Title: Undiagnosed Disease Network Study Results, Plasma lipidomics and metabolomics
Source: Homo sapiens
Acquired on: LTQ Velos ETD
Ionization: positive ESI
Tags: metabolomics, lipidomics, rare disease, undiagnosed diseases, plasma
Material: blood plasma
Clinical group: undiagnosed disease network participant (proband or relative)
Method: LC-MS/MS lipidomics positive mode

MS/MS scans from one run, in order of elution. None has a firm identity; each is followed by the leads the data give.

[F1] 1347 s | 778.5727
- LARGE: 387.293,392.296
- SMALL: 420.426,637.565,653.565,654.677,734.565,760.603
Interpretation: The ion is C45H81NO7P+.

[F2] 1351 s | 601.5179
- LARGE: 95.085 [C7H11+],601.519 [C39H69O4+ precursor]
- SMALL: 93.070 [C7H9+],97.101 [C7H13+],107.085 [C8H11+],109.101 [C8H13+],111.117 [C8H15+],121.101 [C9H13+],123.117 [C9H15+],133.101 [C10H13+],135.117 [C10H15+],137.132 [C10H17+],149.133 [C11H17+],151.148 [C11H19+],161.133 [C12H17+],163.148 [C12H19+],175.148 [C13H19+],245.226 [C18H29+],263.237 [C18H31O+],265.253 [C18H33O+],527.482 [C36H63O2+ (C3H6O2 lost)],545.492 [C36H65O3+ (C3H4O lost)]
Interpretation: Best ion formula, uncertain: C39H69O4+. Confidence 0.85.

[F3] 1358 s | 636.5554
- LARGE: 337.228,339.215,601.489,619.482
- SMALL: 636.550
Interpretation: The ion is C39H74NO5+. This scan alone may not settle the call. Much of the strong signal is not assigned to this ion.

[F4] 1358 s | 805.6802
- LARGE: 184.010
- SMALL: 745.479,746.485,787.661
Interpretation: Best ion formula, uncertain: C45H94N2O7P+. This scan alone may not settle the call.

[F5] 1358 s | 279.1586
- LARGE: 149.023 [C8H5O3+ (C8H18O lost)]
Interpretation: C16H23O4+; most likely C16H22O4 as [M+H]+. No structure assigned. Class: Benzene and substituted derivatives. This scan alone may not settle the call. Confidence 0.72.
Ranked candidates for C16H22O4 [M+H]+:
Dibutyl phthalate, CCCCOC(=O)c1ccccc1C(=O)OCCCC 25%
Diisobutyl phthalate, CC(C)COC(=O)c1ccccc1C(=O)OCC(C)C 7%
Octyl hydrogen phthalate, CCCCCCCCOC(=O)c1ccccc1C(=O)O 6%
other 62%

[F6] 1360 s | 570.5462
- LARGE: 95.085 [C7H11+],109.101 [C8H13+],570.547 [C35H72NO4+ precursor]
- SMALL: 93.069 [C7H9+],96.092,97.101 [C7H13+],107.085 [C8H11+],111.117 [C8H15+],121.101 [C9H13+],123.117 [C9H15+],135.117 [C10H15+],137.133 [C10H17+],149.132 [C11H17+],151.148 [C11H19+],158.192,163.148 [C12H19+],172.208,207.211 [C15H27+],225.221 [C15H29O+],254.286,272.297,299.258 [C18H35O3+]
Interpretation: Best ion formula, uncertain: C35H72NO4+. This scan alone may not settle the call. Confidence 0.73.

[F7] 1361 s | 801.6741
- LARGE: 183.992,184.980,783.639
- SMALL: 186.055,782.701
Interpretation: Tentatively the lipid SM 41:2;O2 (C46H91N2O6P, [M+H]+). What was isolated is the M+2 isotope of that ion. Confidence 0.64.

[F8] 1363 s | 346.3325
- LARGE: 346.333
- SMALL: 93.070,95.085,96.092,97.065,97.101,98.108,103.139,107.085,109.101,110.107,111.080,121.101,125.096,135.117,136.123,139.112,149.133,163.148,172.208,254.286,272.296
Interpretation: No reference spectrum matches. Formula: undetermined. Fragments with one fitting formula: 139.112 C9H15O+, 135.117 C10H15+, 125.096 C8H13O+, 121.101 C9H13+, 111.080 C7H11O+, 109.101 C8H13+, 107.085 C8H11+, 97.101 C7H13+, 97.065 C6H9O+, 95.085 C7H11+, 93.070 C7H9+.

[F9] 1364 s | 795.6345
- LARGE: 612.568 [C39H75NNaO2+ (C5H14NO4P lost)],736.562 [C41H80NNaO6P+ (C3H9N lost)]
- SMALL: 146.982 [C2H5NaO4P+],572.576,590.587,795.635 [C44H89N2NaO6P+ precursor]
Interpretation: C44H89N2NaO6P+; most likely C44H89N2O6P as [M+Na]+. No structure assigned. Confidence 0.76.

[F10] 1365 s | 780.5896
- LARGE: 389.298,392.226
- SMALL: 294.261,639.531 [C35H76O7P+ (C10H7N lost)],762.541
Interpretation: Best ion formula, uncertain: C45H83NO7P+. Confidence 0.68.

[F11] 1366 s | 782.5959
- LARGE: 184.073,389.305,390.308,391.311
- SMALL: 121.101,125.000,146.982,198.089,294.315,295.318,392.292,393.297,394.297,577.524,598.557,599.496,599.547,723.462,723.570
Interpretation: Best ion formula, uncertain: C45H83NO7P+. What was isolated is the M+2 isotope of that ion. Confidence 0.70.

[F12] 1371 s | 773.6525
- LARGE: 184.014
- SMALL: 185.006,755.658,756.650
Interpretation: The ion is C44H90N2O6P+. This scan alone may not settle the call.

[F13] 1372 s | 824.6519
- LARGE: 184.037 [C4H11NO5P+],764.643 [C47H89O5P+•],765.585
- SMALL: 185.040,640.742,641.599,683.601,763.686,781.549
Interpretation: Best ion formula, uncertain: C48H91NO7P+. This scan alone may not settle the call. Confidence 0.70.

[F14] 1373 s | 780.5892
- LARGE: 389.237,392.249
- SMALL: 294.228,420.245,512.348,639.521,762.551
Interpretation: The ion is C45H83NO7P+. Class: Glycerophospholipids. This scan alone may not settle the call. Confidence 0.90.

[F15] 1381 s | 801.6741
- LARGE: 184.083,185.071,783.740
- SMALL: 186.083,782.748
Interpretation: Best ion formula, uncertain: C46H92N2O6P+. What was isolated is the M+2 isotope of that ion.
